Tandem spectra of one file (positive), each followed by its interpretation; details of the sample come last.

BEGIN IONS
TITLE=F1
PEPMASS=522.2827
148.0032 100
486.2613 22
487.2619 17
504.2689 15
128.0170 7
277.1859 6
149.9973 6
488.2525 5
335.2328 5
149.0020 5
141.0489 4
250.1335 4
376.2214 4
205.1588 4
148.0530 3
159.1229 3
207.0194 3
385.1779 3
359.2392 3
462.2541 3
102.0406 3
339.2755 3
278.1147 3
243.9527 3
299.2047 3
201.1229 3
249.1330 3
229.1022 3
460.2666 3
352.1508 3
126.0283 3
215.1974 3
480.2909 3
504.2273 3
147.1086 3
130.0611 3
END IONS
Likely formula C26H45NO6S ([M+Na]+, ion C26H45NNaO6S+). Likely class: Steroids and steroid derivatives. RT = 4.6 min

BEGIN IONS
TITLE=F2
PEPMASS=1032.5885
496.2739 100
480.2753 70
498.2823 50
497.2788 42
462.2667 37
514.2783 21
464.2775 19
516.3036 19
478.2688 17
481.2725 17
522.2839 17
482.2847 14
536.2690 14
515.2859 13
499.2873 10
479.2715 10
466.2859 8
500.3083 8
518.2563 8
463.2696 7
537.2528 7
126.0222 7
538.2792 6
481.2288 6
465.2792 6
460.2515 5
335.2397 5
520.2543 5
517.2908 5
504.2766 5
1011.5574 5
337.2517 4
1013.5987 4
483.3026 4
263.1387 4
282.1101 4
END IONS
The ion is C52H91N2O14S2+. The selected precursor is its M+1 isotope peak. RT = 4.6 min

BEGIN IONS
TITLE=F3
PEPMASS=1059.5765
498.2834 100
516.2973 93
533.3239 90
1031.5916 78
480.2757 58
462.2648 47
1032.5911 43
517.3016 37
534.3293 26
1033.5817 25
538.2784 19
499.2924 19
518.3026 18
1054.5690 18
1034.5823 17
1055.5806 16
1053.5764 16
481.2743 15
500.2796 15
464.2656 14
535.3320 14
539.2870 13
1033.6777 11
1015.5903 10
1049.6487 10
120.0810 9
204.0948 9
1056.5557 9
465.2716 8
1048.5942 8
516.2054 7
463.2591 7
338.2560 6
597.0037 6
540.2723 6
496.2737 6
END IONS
Neutral losses: CO to 1031.5916. By mass alone: 120.0810 C8H10N+. RT = 4.8 min

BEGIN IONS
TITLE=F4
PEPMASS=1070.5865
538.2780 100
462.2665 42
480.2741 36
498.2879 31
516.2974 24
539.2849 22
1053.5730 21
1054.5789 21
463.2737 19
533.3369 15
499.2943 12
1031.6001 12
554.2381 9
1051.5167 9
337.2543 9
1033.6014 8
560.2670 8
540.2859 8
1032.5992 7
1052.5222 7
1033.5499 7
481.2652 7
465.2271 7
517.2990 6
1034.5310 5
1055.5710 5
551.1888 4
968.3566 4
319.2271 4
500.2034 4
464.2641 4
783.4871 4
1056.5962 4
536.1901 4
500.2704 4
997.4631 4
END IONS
Best ion formula, uncertain: C52H93N3NaO14S2+. Another ion of the same compound would help confirm this. RT = 4.8 min

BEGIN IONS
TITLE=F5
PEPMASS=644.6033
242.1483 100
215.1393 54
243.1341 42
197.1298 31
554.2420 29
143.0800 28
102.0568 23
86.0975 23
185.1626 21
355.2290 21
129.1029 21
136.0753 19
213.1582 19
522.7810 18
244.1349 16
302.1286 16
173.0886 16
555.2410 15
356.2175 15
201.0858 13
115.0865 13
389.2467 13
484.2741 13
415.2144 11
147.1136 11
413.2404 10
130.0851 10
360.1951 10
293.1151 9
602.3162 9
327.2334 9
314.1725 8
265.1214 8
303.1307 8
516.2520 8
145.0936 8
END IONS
By mass alone: 147.1136 C6H15N2O2+, 129.1029 C6H13N2O+, 115.0865 C5H11N2O+. RT = 5.0 min

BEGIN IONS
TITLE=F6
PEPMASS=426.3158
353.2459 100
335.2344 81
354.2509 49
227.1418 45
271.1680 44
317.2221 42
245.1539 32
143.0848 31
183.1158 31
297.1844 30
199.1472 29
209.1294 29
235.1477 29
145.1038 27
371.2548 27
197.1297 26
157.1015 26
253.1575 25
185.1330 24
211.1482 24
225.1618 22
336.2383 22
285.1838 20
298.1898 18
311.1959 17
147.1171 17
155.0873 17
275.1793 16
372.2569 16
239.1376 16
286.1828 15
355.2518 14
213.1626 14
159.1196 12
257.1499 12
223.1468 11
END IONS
By mass alone: 157.1015 C12H13+, 147.1171 C11H15+. RT = 5.1 min

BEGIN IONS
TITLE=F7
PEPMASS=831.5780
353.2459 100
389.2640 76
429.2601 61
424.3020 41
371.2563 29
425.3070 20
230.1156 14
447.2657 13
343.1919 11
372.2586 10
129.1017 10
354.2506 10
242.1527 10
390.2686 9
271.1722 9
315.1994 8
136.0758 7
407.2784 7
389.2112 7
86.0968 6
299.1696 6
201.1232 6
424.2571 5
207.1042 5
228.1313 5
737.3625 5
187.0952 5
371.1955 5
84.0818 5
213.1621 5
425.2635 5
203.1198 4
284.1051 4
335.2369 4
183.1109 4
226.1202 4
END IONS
By mass alone: 136.0758 C8H10NO+, 86.0968 C5H12N+. RT = 5.1 min

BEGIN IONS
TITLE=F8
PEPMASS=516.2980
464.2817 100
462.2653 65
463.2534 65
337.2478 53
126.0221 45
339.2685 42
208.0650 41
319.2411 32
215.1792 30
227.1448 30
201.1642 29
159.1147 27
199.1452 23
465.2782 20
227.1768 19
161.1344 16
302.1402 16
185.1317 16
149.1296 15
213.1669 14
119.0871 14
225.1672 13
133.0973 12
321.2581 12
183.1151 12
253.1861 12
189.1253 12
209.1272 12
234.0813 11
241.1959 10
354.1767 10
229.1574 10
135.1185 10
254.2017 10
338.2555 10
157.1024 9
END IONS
Best ion formula, uncertain: C26H46NO7S+. This scan alone may not settle the call. RT = 5.2 min.
Chance of each structure for C26H45NO7S [M+H]+: taurohyocholic acid, CC(CCC(=O)NCCS(=O)(=O)O)C1CCC2C3C(O)C(O)C4CC(O)CCC4(C)C3CCC12C: 12% | CC(CCC(=O)NCCS(=O)(=O)O)C1CCC2C3(O)CCC4CC(O)CCC4(C)C3CC(O)C12C: 4% | CC(CCC(=O)NCCS(=O)(=O)O)C1CCC2C3CC(O)C4CC(O)CCC4(C)C3CC(O)C12C: 3% | none of these: 81%

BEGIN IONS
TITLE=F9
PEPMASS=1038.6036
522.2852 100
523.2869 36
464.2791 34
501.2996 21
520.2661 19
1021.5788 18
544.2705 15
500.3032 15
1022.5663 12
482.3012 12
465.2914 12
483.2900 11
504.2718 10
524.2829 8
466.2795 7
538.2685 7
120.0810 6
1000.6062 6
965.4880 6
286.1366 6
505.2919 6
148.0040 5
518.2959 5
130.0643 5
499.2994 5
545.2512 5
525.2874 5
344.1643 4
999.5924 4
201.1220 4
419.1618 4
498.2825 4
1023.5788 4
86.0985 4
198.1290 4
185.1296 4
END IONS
The ion is C52H93N3NaO12S2+. Another ion of the same compound would help confirm this. Much of the strong signal is not assigned to this ion. RT = 5.3 min

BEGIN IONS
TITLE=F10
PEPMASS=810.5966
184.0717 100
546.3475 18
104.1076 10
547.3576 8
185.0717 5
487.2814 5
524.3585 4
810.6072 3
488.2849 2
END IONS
The ion is C46H85NO8P+. This scan alone may not settle the call. RT = 7.3 min

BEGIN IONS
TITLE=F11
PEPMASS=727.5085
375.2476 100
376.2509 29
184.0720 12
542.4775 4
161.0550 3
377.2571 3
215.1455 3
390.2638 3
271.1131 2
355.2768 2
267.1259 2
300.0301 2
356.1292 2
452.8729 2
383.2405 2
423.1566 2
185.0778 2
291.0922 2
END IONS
Best ion formula, uncertain: C42H72NaO8+. This scan alone may not settle the call. RT = 7.5 min

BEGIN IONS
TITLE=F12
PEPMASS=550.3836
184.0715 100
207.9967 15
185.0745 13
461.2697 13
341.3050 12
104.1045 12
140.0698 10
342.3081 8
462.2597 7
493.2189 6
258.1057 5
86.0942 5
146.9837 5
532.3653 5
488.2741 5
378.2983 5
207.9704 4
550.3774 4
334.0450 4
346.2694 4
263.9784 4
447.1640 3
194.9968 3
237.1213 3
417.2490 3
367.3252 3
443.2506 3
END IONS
The ion is C28H57NO7P+. This scan alone may not settle the call. RT = 7.5 min

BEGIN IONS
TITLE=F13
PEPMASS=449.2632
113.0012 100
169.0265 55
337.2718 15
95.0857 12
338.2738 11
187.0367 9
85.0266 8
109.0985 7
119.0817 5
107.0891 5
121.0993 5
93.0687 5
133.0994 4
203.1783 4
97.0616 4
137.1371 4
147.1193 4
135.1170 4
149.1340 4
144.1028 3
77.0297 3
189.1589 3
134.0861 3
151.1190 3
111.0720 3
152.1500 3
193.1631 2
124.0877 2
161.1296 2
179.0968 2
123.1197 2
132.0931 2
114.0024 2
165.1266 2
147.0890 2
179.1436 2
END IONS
Best ion formula, uncertain: C22H42O7P+. This scan alone may not settle the call. RT = 7.5 min

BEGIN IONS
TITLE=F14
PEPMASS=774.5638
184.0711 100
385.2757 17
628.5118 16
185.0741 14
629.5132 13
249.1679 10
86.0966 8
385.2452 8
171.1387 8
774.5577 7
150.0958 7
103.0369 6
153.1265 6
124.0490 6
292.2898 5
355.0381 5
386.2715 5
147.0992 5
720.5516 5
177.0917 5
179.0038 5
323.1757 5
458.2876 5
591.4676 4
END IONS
Neutral losses: C6H10O4 to 628.5118. By mass alone: 171.1387 C10H19O2+, 86.0966 C5H12N+. RT = 8.7 min

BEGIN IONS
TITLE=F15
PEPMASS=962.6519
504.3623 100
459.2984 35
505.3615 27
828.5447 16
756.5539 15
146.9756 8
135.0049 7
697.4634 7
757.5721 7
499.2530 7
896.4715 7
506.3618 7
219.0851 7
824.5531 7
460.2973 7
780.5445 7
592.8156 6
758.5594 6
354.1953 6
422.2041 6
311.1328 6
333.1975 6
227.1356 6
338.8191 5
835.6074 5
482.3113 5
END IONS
Best ion formula, uncertain: C58H94NO6P2+. Another ion of the same compound would help confirm this. RT = 9.7 min

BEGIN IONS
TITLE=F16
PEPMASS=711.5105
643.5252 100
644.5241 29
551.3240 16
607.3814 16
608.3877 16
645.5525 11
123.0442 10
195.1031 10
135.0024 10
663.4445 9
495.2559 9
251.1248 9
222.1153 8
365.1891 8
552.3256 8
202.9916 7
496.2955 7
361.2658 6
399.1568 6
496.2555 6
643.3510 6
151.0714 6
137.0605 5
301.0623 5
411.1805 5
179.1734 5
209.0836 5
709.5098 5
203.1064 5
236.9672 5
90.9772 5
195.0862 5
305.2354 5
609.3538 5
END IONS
By mass alone: 137.0605 C8H9O2+, 123.0442 C7H7O2+. RT = 11.4 min

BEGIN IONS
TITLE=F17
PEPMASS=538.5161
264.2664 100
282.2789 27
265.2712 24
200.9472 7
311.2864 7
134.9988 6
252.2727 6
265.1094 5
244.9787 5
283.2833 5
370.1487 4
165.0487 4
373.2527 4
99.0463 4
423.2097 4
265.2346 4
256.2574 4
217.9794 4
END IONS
The ion is C34H68NO3+. This scan alone may not settle the call. RT = 12.1 min

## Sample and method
Source: Mus musculus
MS platform: maXis 4G
Material: duodenum
Extract: methanol-water (7:3)
Treatment: vehicle
Dataset: Bile acids gavage experiment
